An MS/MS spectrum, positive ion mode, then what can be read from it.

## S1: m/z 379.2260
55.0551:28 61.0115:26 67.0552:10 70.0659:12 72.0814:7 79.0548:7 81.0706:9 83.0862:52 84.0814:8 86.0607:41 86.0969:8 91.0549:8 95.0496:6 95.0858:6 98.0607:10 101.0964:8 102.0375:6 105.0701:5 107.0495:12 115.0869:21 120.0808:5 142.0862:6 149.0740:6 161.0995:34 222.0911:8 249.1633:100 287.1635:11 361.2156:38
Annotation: Tentative formulas, best first: C17H35N2O5S+, score 0.88. The first would be C17H34N2O5S as [M+H]+. Assuming C17H35N2O5S+: fragments: 361.2156 C17H33N2O4S+, 249.1633 C11H25N2O2S+, 161.0995 C8H17OS+, 149.0740 C5H13N2OS+, 142.0862 C7H12NO2+, 120.0808 C8H10N+, 115.0869 C5H11N2O+, 107.0495 C7H7O+, 105.0701 C8H9+, 102.0375 C4H8NS+, 101.0964 C6H13O+, 98.0607 C5H8NO+, 95.0858 C7H11+, 95.0496 C6H7O+, 91.0549 C7H7+, 86.0969 C5H12N+, 86.0607 C4H8NO+, 84.0814 C5H10N+, 83.0862 C6H11+, 81.0706 C6H9+, 79.0548 C6H7+, 72.0814 C4H10N+, 70.0659 C4H8N+, 67.0552 C5H7+, 61.0115 C2H5S+, 55.0551 C4H7+. Precursor loses H2O to 361.2156. CE 27.5.

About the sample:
Source given for the study: Cucurbita moschata
Instrument: Q Exactive
Study: Reference metabolome of Cucurbita moschata, several tissues, redundant spectra removed
